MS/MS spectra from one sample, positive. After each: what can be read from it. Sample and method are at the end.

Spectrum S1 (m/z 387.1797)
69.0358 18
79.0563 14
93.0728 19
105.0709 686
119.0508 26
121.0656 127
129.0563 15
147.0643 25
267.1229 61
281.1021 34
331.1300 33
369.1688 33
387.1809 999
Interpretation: Best ion formula, uncertain: C22H27O6+. This scan alone may not settle the call. RT = 0.6 min

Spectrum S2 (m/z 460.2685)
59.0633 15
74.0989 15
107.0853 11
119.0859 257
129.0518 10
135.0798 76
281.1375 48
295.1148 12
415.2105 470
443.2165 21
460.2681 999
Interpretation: Best ion formula, uncertain: C26H38NO6+. RT = 0.7 min.
Fragment ions: 119.0859: C9H11+ | 135.0798: C9H11O+ | 281.1375: C15H21O5+ | 415.2105: C24H31O6+ loss of C2H7N | 460.2681: C26H38NO6+ precursor

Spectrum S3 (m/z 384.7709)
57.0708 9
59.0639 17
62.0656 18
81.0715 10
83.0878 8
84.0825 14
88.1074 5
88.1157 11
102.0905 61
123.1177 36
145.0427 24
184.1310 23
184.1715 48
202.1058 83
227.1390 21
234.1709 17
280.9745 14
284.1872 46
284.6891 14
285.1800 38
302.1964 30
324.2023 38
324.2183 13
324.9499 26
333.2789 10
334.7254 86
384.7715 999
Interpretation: Low-mass fragments fit 123.1177 C9H15+, 57.0708 C4H9+. No formula scored well. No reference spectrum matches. RT = 1.0 min

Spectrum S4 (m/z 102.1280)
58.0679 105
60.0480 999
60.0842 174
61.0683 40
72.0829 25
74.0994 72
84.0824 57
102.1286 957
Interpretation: Best ion formula, uncertain: C6H16N+. RT = 1.0 min

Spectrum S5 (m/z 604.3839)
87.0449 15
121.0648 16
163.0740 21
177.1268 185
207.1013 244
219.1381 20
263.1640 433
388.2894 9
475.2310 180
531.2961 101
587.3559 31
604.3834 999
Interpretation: [M+NH4]+ of C34H50O8, probably Cc1cc(CCC(=O)OCCOCCOCCOC(=O)CCc2cc(C)c(O)c(C(C)(C)C)c2)cc(C(C)(C)C)c1O. Likely class: Benzene and substituted derivatives. RT = 1.1 min.
Fragment ions: 177.1268: C12H17O+ | 207.1013: C12H15O3+ | 219.1381: C14H19O2+ | 263.1640: C16H23O3+ | 475.2310: C26H35O8+ | 531.2961: C30H43O8+ loss of C4H11N | 587.3559: C34H51O8+ loss of NH3 | 604.3834: C34H54NO8+ precursor
Candidates for C34H50O8 [M+NH4]+, with the chance of each: 0.81 Cc1cc(CCC(=O)OCCOCCOCCOC(=O)CCc2cc(C)c(O)c(C(C)(C)C)c2)cc(C(C)(C)C)c1O | 0.05 Cc1cc(O)c(C(C)(C)C)cc1CCC(=O)OCCOCCOCCOC(=O)CCc1cc(C(C)(C)C)c(O)cc1C | 0.14 something else

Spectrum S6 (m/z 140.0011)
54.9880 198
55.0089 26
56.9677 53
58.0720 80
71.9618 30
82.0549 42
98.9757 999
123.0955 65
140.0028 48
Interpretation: Likely inorganic or metal-containing ion. RT = 1.1 min

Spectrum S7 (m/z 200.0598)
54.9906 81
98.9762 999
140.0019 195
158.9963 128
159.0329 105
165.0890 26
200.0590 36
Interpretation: Reads as calcium adduct ion (CaC7H14NO3+). RT = 1.1 min

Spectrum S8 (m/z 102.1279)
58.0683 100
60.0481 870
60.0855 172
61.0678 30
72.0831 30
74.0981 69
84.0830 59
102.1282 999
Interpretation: Best ion formula, uncertain: C6H16N+. RT = 1.3 min

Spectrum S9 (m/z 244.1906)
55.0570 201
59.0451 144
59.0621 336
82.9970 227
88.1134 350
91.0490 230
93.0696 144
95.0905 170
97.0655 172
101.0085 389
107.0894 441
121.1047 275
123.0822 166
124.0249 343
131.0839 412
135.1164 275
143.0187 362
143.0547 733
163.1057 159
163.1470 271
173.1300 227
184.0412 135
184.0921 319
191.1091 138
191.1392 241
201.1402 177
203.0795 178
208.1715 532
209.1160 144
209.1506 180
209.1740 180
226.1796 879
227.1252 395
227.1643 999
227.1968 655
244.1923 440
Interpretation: The ion is C13H26NO3+. Much of the strong signal is not assigned to this ion. RT = 2.1 min

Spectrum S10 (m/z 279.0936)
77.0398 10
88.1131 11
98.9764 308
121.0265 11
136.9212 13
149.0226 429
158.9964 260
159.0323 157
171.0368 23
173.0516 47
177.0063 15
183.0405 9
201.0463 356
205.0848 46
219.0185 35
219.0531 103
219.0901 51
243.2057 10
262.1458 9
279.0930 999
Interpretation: The ion is C18H16OP+. RT = 2.2 min

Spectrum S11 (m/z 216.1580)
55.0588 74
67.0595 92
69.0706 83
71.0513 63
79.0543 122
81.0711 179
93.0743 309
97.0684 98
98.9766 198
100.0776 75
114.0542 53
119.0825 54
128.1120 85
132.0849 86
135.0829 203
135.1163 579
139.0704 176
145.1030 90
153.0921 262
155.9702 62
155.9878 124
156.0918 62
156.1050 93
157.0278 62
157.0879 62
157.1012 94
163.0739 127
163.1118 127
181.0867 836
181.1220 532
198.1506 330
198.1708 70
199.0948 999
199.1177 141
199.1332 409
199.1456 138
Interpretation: Losses from the precursor: H2O + NH3 to 181.1220. Low-mass fragments fit 114.0542 C5H8NO2+. No formula scored well. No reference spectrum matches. RT = 2.2 min

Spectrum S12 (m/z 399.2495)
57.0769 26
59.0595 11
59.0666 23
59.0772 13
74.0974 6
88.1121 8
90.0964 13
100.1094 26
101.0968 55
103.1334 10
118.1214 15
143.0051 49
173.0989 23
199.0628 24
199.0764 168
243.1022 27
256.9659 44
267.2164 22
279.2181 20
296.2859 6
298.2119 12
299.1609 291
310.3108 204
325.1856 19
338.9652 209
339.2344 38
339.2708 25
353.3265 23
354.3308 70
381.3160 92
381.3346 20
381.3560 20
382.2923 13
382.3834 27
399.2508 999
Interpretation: [M+H]+ of C18H39O7P; best candidate, uncertain: Tri(butoxyethyl)phosphate, CCCCOCCOP(=O)(OCCOCCCC)OCCOCCCC. RT = 2.3 min

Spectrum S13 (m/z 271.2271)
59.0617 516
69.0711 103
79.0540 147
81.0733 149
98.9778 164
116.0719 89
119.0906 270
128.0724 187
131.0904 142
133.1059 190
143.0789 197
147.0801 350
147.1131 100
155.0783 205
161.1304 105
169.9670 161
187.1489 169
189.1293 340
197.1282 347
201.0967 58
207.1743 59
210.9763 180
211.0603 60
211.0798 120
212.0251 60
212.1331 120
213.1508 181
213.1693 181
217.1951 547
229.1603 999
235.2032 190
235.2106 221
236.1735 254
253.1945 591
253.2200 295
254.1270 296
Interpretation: Best ion formula, uncertain: C16H31O3+. RT = 2.3 min

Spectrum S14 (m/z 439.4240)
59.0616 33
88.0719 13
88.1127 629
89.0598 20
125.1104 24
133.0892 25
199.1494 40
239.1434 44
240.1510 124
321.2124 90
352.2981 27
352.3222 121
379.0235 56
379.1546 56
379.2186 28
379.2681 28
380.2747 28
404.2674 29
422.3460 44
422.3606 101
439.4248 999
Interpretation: Best ion formula, uncertain: C27H55N2O2+. RT = 2.3 min.
Fragment ions: 88.1127: C5H14N+ | 352.3222: C22H42NO2+ loss of C5H13N | 439.4248: C27H55N2O2+ precursor

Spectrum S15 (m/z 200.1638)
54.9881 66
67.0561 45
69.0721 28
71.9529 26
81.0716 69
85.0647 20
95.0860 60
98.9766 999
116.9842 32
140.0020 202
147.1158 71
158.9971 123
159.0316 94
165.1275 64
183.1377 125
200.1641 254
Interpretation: Best ion formula, uncertain: C11H22NO2+. The call may need more than this one scan. Much of the strong signal is not assigned to this ion. RT = 2.4 min

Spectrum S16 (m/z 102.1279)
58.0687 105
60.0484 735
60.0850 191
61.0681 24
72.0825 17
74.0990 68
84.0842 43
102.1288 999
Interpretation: Best ion formula, uncertain: C6H16N+. RT = 2.4 min

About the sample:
Organism or sample type: Homo sapiens
Study design: Glioblastoma stem-like cells (GSC 8-11) were transduced with lentiviral shRNA against ACADM (two hairpins) or a scrambled control to see how lipid levels change when ACADM is knocked down. Each sample was split into four replicates for lipidomics.
Material: cultured cells
Strain: GSC 8-11
Genotype: ACADM knockdown (shACADM4)
Data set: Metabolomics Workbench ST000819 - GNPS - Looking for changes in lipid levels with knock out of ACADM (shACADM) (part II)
Keywords: Metabolomics Workbench, ST000819, MS analysis
